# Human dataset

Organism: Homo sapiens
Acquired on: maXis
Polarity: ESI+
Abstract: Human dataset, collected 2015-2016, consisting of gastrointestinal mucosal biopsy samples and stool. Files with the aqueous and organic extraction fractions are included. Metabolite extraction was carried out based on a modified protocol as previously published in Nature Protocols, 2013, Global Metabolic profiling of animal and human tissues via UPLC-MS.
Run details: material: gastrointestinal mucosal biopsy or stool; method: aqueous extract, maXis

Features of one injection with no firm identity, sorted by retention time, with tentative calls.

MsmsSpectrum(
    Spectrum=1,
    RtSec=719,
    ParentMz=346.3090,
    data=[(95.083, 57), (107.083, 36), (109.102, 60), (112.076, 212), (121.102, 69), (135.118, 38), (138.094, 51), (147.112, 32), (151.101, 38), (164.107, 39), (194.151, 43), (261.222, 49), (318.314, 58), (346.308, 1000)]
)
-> Tentative composition C23H40NO+.

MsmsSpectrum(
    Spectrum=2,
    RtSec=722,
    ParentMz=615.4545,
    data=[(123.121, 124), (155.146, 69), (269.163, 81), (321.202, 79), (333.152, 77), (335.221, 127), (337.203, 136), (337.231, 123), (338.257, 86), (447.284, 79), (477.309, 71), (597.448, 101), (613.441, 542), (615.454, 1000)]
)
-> Neutral losses: H2O to 597.448.

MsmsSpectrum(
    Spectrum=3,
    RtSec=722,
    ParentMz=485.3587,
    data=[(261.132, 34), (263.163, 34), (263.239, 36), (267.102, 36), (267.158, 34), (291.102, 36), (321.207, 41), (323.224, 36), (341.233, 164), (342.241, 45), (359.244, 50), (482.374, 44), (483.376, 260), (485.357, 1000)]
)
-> Not annotated.

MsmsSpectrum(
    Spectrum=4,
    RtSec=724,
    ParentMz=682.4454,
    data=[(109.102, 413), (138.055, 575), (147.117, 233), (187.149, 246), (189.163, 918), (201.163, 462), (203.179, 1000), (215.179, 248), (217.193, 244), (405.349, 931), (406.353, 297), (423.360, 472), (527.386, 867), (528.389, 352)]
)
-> Tentatively 7-Epizucchini factor A, CC1(COC(=O)c2ccccc2)CCC2(C)CCC3(C)C4=C(CCC3(C)C2C1)C1(C)CCC(OC(=O)c2ccc(N)cc2)C(C)(C)C1CC4O or a related isomer (C44H59NO5, [M+H]+).
Possible structures for C44H59NO5 [M+H]+ (probability): 7-Epizucchini factor A, CC1(COC(=O)c2ccccc2)CCC2(C)CCC3(C)C4=C(CCC3(C)C2C1)C1(C)CCC(OC(=O)c2ccc(N)cc2)C(C)(C)C1CC4O, p=42%; not listed, p=58%
Peak formulas, by exact mass: 109.102: C8H13+; 138.055: C7H8NO2+; 147.117: C11H15+; 187.149: C14H19+; 189.163: C14H21+; 201.163: C15H21+; 203.179: C15H23+; 215.179: C16H23+; 423.360: C30H47O+; 527.386: C37H51O2+

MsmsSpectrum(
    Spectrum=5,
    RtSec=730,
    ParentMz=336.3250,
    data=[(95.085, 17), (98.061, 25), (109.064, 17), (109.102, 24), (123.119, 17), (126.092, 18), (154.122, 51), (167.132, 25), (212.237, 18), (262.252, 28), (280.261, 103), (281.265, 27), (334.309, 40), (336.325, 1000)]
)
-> Tentative composition C22H42NO+. A better scan would help confirm this.

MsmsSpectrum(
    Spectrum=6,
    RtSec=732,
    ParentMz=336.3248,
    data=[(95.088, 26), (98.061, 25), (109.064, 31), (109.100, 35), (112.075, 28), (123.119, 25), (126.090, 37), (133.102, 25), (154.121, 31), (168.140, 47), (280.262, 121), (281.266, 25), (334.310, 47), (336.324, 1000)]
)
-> Tentatively the lipid FA 18:2 amide of isobutylamine (C22H41NO, [M+H]+).

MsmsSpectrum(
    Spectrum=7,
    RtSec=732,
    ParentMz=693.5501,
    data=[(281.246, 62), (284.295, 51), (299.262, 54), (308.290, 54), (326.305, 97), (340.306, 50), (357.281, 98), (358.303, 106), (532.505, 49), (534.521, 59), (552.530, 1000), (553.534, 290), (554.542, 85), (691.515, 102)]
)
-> Tentative composition C37H78N2O7P+. A better scan would help confirm this.

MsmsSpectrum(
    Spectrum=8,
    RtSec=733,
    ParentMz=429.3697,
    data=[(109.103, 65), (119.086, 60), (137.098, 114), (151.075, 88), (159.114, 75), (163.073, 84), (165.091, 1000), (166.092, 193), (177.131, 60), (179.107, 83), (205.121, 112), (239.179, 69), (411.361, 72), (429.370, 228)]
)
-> Tentative composition C29H49O2+.
Peak formulas, by exact mass: 119.086: C9H11+; 151.075: C9H11O2+; 165.091: C10H13O2+; 179.107: C11H15O2+; 411.361: C29H47O+ (loss of H2O); 429.370: precursor

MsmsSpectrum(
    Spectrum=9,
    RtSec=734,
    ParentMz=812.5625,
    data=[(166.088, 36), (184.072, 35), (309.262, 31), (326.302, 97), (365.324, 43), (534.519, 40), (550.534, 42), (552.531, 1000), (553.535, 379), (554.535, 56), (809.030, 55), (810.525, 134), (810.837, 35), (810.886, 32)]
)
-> Tentative composition C41H83NO12P+. A better scan would help confirm this.

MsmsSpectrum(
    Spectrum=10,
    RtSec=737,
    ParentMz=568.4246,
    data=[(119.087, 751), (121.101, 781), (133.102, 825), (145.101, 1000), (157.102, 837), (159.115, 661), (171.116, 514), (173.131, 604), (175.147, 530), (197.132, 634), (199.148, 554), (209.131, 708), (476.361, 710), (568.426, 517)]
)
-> Low-mass fragments fit 171.116 C13H15+, 145.101 C11H13+, 121.101 C9H13+.

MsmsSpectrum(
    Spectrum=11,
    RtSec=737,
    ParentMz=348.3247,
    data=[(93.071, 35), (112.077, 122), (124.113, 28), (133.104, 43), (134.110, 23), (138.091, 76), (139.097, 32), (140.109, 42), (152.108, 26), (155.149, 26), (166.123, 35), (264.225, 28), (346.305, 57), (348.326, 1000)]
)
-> Tentative composition C23H42NO+.

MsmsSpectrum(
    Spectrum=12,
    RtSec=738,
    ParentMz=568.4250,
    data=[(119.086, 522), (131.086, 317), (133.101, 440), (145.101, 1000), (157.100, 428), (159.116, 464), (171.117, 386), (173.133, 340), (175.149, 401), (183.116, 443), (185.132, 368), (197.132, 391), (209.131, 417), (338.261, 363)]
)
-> Low-mass fragments fit 173.133 C13H17+, 171.117 C13H15+, 159.116 C12H15+, 157.100 C12H13+, 145.101 C11H13+, 133.101 C10H13+, 131.086 C10H11+, 119.086 C9H11+. Ranked ion formulas (unconfirmed): C38H54N3O+ (91% of fragment height).

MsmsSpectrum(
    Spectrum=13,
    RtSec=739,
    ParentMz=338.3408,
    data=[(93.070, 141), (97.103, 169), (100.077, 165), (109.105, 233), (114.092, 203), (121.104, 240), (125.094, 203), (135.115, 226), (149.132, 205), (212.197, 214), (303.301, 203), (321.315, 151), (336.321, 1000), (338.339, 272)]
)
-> Tentative composition C22H44NO+. Much of the strong signal is not assigned to this ion.

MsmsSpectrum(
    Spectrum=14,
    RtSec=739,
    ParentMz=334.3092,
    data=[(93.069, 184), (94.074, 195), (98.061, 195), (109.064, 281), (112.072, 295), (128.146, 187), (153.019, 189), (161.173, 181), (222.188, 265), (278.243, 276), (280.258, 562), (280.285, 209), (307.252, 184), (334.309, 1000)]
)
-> Tentative composition C22H40NO+. Much of the strong signal is not assigned to this ion.

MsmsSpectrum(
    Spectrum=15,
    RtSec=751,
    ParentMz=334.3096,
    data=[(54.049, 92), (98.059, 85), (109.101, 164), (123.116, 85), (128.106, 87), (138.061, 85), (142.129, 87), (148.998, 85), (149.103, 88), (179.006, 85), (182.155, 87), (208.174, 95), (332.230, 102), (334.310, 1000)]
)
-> Tentative composition C22H40NO+.

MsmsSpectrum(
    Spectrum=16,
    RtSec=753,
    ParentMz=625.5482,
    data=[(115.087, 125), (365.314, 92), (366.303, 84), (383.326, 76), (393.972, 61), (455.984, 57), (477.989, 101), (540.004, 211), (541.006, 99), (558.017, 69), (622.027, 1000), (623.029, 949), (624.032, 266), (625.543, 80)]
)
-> The ion is C37H73N2O5+. Much of the strong signal is not assigned to this ion.

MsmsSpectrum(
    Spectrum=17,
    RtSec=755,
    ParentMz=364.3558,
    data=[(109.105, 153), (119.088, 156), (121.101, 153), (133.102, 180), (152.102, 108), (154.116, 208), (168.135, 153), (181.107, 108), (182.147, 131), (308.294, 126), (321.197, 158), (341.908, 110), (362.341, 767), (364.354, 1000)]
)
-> Neutral losses: C4H8 to 308.294. Low-mass fragments fit 121.101 C9H13+. Ranked ion formulas (unconfirmed): C24H46NO+ (25% of fragment height).

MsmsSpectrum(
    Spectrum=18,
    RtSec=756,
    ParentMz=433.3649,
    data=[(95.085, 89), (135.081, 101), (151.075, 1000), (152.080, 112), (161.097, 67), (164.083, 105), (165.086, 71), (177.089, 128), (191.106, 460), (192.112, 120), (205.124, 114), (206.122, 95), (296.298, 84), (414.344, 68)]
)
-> Tentative composition C28H49O3+. Another ion of the same compound would help confirm this.
Peak formulas, by exact mass: 95.085: C7H11+; 135.081: C9H11O+; 151.075: C9H11O2+; 161.097: C11H13O+; 164.083: C10H12O2+•; 191.106: C12H15O2+

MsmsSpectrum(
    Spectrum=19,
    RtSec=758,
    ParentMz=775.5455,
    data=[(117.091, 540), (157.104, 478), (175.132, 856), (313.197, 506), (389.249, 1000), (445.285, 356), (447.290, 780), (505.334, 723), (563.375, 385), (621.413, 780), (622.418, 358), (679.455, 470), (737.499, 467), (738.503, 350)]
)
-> Tentative composition C42H80O10P+. A better scan would help confirm this.

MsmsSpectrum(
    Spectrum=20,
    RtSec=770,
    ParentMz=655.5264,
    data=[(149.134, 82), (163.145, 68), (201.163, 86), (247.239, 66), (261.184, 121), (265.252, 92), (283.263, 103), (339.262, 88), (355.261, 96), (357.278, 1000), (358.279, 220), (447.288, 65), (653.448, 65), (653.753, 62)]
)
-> [M+H]+ of C42H70O5; probably CCCCCC=CCC=CCCCCCCCC(=O)OC1CCC2(C)C(CCC3C2CC(O)C2(C)C(C(C)CCC(=O)O)CCC32)C1 or a near isomer. Likely class: Steroids and steroid derivatives.
Possible structures for C42H70O5 [M+H]+ (probability): CCCCCC=CCC=CCCCCCCCC(=O)OC1CCC2(C)C(CCC3C2CC(O)C2(C)C(C(C)CCC(=O)O)CCC32)C1, p=43%; not listed, p=57%
Peak formulas, by exact mass: 201.163: C15H21+; 261.184: C17H25O2+; 265.252: C18H33O+; 283.263: C18H35O2+; 355.261: C24H35O2+; 357.278: C24H37O2+

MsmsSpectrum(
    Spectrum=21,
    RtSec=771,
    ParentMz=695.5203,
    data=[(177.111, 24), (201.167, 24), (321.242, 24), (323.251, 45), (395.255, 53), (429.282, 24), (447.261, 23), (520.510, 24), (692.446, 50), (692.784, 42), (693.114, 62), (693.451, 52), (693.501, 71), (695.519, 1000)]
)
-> The ion is C42H72NaO6+. Another ion of the same compound would help confirm this.

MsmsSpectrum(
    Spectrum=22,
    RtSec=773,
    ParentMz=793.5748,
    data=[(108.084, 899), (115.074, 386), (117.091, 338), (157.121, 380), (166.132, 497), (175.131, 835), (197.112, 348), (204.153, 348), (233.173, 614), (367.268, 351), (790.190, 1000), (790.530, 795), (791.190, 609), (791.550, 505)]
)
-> Tentative composition C46H82O8P+. Another ion of the same compound would help confirm this. Much of the strong signal is not assigned to this ion.

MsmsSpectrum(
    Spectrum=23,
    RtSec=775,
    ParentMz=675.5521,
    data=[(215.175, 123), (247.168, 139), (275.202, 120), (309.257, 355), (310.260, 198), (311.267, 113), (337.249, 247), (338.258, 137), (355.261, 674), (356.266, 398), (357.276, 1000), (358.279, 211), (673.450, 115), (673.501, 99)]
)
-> Tentative composition C42H75O6+. A better scan would help confirm this.

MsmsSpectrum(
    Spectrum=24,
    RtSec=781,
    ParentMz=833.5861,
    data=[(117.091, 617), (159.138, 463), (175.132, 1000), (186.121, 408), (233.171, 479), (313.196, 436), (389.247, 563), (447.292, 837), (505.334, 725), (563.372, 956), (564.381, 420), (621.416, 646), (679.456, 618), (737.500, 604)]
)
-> Low-mass fragments fit 159.138 C9H19O2+, 117.091 C6H13O2+.

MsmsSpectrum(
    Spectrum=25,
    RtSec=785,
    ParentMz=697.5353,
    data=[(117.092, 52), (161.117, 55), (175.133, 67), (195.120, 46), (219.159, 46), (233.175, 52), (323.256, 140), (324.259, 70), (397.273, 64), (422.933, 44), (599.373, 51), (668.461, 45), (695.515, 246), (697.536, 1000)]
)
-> Tentative composition C42H74NaO6+. Another ion of the same compound would help confirm this.

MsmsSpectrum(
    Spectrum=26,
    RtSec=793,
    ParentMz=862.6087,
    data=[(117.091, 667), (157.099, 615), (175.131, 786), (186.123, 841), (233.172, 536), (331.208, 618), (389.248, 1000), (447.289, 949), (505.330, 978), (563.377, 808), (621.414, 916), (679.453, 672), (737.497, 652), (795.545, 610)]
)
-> Low-mass fragments fit 117.091 C6H13O2+.

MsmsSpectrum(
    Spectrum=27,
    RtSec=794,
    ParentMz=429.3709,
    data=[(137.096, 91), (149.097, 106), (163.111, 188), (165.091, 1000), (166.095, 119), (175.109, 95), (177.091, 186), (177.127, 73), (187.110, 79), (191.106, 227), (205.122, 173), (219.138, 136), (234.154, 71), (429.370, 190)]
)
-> Ion C29H49O2+, likely [M+H]+ of C29H48O2; structure open. Likely class: Prenol lipids.
Possible structures for C29H48O2 [M+H]+ (probability): C=C(C)CCCC(C)CCCC(C)CCCC1(C)CCc2c(C)c(O)c(C)c(C)c2O1, p=30%; C=C(C)C(CCC(C)CCCC(C)C)CCC1(C)CCc2c(C)c(O)c(C)c(C)c2O1, p=3%; not listed, p=67%
Peak formulas, by exact mass: 137.096: C9H13O+; 163.111: C11H15O+; 165.091: C10H13O2+; 177.091: C11H13O2+; 177.127: C12H17O+; 191.106: C12H15O2+; 205.122: C13H17O2+; 219.138: C14H19O2+; 429.370: precursor

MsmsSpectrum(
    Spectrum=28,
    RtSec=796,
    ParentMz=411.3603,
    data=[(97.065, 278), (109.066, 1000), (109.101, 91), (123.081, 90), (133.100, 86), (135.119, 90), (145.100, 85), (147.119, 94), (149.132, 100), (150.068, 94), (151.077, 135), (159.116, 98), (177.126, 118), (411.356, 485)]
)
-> Tentative composition C29H47O+.

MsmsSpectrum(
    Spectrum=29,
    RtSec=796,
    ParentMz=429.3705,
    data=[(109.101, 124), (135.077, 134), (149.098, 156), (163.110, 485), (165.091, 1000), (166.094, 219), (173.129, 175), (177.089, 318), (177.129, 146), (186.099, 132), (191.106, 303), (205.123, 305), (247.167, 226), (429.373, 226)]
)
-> The ion is C29H49O2+.
